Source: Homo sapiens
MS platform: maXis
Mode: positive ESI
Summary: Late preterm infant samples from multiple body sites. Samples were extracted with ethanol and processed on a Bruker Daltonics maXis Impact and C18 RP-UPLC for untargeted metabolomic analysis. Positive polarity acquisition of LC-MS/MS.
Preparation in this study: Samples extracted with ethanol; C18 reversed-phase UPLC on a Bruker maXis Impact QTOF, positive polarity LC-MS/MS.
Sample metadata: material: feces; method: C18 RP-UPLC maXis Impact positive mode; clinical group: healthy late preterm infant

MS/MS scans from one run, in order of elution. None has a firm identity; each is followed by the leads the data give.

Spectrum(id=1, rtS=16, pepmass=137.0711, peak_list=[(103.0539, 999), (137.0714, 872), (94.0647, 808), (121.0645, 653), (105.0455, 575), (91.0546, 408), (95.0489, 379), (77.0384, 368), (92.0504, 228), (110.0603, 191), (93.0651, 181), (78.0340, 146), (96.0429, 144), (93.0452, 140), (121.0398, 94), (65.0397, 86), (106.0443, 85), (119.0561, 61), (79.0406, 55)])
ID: Ion formula C7H9N2O+; adduct and structure open. Likely class: Pyridines and derivatives. This scan alone may not settle the call. Confidence 0.96.
Peaks: 65.0397 = C5H5+ loss of C2H4N2O; 77.0384 = C6H5+ loss of CH4N2O; 78.0340 = C5H4N+ loss of C2H5NO; 92.0504 = C6H6N+ loss of CH3NO; 93.0452 = C5H5N2+ loss of C2H4O; 94.0647 = C6H8N+ loss of HNCO; 95.0489 = C6H7O+ loss of CH2N2; 105.0455 = C6H5N2+ loss of CH4O; 110.0603 = C6H8NO+ loss of HCN; 121.0398 = C6H5N2O+ loss of CH4; 137.0714 = C7H9N2O+ (precursor)
Ranked candidates for C7H9N2O [M]+: 1-Methylnicotinamide, C[n+]1cccc(C(N)=O)c1, p=40%; something else, p=60%

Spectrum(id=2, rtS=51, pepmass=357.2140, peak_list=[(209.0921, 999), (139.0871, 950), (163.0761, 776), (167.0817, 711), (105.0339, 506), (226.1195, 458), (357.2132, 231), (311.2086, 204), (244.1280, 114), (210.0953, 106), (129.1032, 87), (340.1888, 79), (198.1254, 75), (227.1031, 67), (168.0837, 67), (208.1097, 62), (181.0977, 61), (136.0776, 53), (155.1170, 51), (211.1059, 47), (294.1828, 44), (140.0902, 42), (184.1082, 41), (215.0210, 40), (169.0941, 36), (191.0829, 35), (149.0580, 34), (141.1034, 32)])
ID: Ion formula probably C16H29N4O5+. Confidence 0.54.
Peaks: 105.0339 = C7H5O+; 129.1032 = C6H13N2O+; 136.0776 = C8H10NO+; 139.0871 = C7H11N2O+; 163.0761 = C10H11O2+; 167.0817 = C8H11N2O2+; 181.0977 = C9H13N2O2+; 184.1082 = C8H14N3O2+; 198.1254 = C9H16N3O2+; 208.1097 = C10H14N3O2+; 209.0921 = C10H13N2O3+; 211.1059 = C5H15N4O5+; 226.1195 = C10H16N3O3+; 227.1031 = C10H15N2O4+; 294.1828 = C15H24N3O3+ loss of CH5NO2; 311.2086 = C15H27N4O3+ loss of CH2O2; 340.1888 = C16H26N3O5+ loss of NH3; 357.2132 = C16H29N4O5+ (precursor)

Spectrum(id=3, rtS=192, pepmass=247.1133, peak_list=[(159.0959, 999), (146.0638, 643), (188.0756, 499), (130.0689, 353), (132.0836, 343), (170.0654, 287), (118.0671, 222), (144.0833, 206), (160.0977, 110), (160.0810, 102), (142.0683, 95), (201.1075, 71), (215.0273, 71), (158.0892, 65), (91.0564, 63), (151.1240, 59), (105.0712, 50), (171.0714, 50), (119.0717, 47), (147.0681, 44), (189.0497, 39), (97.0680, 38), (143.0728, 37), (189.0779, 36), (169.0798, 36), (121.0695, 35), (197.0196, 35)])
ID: Formula candidates: C10H19N2O3S+ 0.76. The first would be C10H18N2O3S as [M+H]+. Assuming C10H19N2O3S+: main product ions: 201.1075 C9H17N2OS+, 188.0756 C8H14NO2S+, 170.0654 C8H12NOS+, 160.0810 C7H14NOS+, 159.0959 C7H15N2S+, 151.1240 C9H15N2+, 146.0638 C6H12NOS+, 142.0683 C7H12NS+, 132.0836 C6H14NS+, 130.0689 C6H12NS+, 105.0712 C8H9+. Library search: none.

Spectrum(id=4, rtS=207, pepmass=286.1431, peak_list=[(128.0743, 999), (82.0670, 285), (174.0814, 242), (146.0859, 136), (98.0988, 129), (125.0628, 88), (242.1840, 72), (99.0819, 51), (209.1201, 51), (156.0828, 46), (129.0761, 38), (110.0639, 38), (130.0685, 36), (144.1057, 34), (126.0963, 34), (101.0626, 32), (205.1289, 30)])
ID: By mass alone: 99.0819 C6H11O+. Formula candidates: C10H25NO6P+ 0.14. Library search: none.

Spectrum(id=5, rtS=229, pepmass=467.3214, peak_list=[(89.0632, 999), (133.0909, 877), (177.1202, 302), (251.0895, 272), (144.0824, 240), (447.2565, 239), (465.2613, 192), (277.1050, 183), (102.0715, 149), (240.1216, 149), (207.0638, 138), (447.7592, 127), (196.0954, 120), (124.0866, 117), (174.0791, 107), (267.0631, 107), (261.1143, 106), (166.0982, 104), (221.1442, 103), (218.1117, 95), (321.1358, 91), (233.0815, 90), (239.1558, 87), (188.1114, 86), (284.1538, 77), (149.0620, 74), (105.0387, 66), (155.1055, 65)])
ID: By mass alone: 144.0824 C10H10N+. Formula: undetermined. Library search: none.

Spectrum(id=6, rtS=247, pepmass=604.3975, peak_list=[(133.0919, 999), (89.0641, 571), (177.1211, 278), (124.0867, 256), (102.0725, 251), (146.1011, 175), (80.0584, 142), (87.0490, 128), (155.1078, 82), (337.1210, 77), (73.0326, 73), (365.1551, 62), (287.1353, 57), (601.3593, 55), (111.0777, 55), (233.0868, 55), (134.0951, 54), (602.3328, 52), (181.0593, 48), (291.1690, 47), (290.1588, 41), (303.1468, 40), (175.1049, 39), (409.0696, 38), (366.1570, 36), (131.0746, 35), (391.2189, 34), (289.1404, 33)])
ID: Ion formula probably C27H58NO13+. This spectrum alone may not be enough to confirm it. Some main peaks are unassigned, so the spectrum may be mixed.

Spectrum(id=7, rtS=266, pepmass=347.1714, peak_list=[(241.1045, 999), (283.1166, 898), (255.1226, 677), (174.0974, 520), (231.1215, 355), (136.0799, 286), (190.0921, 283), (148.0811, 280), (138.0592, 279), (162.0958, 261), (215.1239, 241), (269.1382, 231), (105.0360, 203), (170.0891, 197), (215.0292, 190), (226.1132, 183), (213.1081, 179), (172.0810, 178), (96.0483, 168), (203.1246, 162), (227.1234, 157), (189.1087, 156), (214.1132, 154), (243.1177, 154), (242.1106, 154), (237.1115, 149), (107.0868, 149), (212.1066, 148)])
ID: By mass alone: 107.0868 C8H11+. Formula: undetermined. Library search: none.

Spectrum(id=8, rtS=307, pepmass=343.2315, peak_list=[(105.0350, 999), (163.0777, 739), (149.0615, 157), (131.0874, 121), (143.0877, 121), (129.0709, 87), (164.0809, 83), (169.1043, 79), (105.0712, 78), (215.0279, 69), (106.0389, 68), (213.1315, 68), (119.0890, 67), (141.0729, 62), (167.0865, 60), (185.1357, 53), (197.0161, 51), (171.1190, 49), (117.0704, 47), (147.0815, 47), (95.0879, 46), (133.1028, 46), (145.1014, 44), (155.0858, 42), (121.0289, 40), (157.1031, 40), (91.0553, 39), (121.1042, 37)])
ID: Ion formula probably C22H31O3+. This scan alone may not settle the call. Confidence 0.82.
Peaks: 105.0350 = C7H5O+; 105.0712 = C8H9+; 117.0704 = C9H9+; 121.0289 = C7H5O2+; 129.0709 = C10H9+; 131.0874 = C10H11+; 133.1028 = C10H13+; 145.1014 = C11H13+; 147.0815 = C10H11O+; 149.0615 = C9H9O2+; 155.0858 = C12H11+; 157.1031 = C12H13+; 167.0865 = C13H11+; 171.1190 = C13H15+

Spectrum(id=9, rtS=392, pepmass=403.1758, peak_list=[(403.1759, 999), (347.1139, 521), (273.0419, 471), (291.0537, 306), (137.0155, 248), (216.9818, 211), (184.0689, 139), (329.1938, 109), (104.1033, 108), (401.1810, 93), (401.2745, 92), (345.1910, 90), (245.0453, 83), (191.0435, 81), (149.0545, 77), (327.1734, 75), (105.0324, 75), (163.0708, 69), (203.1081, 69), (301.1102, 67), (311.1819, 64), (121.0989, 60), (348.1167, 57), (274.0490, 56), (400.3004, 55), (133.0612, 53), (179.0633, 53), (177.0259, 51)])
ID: Ion formula probably C22H27O7+.

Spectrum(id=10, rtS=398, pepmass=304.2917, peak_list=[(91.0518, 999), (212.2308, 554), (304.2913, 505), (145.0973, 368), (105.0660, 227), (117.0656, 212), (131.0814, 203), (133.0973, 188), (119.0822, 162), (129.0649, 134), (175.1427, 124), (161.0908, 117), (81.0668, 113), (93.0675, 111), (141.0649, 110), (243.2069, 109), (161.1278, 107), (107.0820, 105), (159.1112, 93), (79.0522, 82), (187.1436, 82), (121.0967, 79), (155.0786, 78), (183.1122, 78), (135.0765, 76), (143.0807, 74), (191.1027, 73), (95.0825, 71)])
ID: Formula: undetermined. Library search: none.

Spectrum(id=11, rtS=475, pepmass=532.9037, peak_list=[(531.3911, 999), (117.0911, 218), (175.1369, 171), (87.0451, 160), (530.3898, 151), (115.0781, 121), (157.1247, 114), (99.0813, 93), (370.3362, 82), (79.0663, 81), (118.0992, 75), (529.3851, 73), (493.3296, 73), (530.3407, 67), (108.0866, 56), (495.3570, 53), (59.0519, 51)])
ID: By mass alone: 118.0992 C4H12N3O+, 87.0451 C4H7O2+. Formula: undetermined. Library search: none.

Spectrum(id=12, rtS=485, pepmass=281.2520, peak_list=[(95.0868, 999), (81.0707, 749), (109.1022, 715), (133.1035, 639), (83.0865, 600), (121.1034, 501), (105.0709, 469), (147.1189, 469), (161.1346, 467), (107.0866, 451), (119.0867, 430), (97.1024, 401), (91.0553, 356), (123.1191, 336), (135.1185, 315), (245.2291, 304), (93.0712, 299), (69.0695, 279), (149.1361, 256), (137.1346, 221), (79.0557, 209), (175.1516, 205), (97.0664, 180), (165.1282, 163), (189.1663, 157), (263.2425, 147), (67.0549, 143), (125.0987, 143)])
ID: Ion formula probably C18H33O2+. Confidence 0.80.
Peaks: 67.0549 = C5H7+; 69.0695 = C5H9+; 79.0557 = C6H7+; 81.0707 = C6H9+; 83.0865 = C6H11+; 91.0553 = C7H7+; 93.0712 = C7H9+; 95.0868 = C7H11+; 97.0664 = C6H9O+; 97.1024 = C7H13+; 105.0709 = C8H9+; 107.0866 = C8H11+; 109.1022 = C8H13+; 119.0867 = C9H11+; 135.1185 = C10H15+; 165.1282 = C11H17O+; 245.2291 = C18H29+ loss of 2 H2O

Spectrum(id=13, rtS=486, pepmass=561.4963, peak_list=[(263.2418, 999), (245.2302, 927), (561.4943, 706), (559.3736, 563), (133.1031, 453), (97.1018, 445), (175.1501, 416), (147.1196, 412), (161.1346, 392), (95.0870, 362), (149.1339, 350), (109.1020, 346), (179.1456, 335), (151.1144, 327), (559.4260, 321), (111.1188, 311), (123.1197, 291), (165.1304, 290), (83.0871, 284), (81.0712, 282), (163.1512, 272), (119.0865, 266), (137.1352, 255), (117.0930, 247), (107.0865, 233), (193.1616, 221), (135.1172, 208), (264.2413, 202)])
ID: By mass alone: 149.1339 C11H17+, 135.1172 C10H15+, 119.0865 C9H11+, 109.1020 C8H13+, 107.0865 C8H11+, 97.1018 C7H13+, 95.0870 C7H11+, 83.0871 C6H11+, 81.0712 C6H9+. Formula: undetermined. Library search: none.

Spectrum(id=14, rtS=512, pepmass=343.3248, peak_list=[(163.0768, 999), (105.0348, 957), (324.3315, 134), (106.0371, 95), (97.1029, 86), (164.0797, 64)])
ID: Ion formula C21H43O3+; adduct and structure open.

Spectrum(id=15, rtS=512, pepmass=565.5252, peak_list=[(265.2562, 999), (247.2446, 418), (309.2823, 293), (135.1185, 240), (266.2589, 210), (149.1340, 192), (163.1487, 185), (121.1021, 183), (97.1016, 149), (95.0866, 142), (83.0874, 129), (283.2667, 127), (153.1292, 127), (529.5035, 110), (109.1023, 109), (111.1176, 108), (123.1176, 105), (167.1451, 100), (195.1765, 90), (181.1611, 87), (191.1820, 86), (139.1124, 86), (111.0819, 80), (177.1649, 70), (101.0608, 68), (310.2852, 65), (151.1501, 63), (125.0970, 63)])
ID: Ion formula C36H69O4+; adduct and structure open. Likely class: Fatty Acyls. Confidence 1.00.
Peaks: 95.0866 = C7H11+; 97.1016 = C7H13+; 101.0608 = C5H9O2+; 109.1023 = C8H13+; 111.0819 = C7H11O+; 111.1176 = C8H15+; 121.1021 = C9H13+; 123.1176 = C9H15+; 125.0970 = C8H13O+; 135.1185 = C10H15+; 139.1124 = C9H15O+; 149.1340 = C11H17+; 151.1501 = C11H19+; 153.1292 = C10H17O+; 163.1487 = C12H19+; 167.1451 = C11H19O+; 177.1649 = C13H21+; 195.1765 = C13H23O+; 247.2446 = C18H31+; 283.2667 = C18H35O2+; 309.2823 = C20H37O2+; 529.5035 = C36H65O2+ loss of 2 H2O

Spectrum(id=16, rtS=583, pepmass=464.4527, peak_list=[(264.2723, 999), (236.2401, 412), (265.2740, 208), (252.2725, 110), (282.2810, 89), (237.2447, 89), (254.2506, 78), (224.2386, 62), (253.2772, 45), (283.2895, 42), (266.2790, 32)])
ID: Ion formula C30H58NO2+; adduct and structure open. Some main peaks are unassigned, so the spectrum may be mixed.

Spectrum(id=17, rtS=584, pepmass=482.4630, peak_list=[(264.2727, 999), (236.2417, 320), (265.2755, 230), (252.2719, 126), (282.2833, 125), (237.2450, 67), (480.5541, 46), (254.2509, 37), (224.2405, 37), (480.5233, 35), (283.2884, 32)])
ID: Probably Cer 30:1;O2, C30H59NO3, as [M+H]+. Some main peaks are unassigned, so the spectrum may be mixed.

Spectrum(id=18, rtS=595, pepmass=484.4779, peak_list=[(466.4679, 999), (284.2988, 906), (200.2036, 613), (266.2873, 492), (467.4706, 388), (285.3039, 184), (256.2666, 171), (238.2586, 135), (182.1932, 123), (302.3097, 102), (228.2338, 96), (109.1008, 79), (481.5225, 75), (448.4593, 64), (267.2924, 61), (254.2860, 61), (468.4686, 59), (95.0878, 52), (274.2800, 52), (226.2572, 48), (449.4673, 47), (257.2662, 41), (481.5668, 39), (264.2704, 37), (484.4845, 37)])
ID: Ion C30H62NO3+, likely [M+H]+ of C30H61NO3; structure open.

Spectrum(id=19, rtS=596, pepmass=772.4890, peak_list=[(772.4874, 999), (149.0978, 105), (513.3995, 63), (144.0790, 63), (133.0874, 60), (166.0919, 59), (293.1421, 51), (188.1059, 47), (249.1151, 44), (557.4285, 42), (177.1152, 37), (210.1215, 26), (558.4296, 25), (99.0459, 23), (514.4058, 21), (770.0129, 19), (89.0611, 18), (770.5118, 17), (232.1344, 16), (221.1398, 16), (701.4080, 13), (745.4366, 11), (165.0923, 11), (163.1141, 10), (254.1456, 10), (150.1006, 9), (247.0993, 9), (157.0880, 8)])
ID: By mass alone: 149.0978 C10H13O+, 89.0611 C4H9O2+. Possible markers: 89.0611 (polyethylene glycol unit). Formula: undetermined. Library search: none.

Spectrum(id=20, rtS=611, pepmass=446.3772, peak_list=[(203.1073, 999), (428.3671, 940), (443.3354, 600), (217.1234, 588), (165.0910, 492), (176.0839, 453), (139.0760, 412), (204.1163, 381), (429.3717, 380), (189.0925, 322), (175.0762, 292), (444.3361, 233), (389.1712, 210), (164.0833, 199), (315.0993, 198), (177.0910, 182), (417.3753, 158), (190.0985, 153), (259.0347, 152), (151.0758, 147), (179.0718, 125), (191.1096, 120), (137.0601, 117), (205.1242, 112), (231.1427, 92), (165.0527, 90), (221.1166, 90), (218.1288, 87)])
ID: Precursor loses H2O to 428.3671. Formula: undetermined. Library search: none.
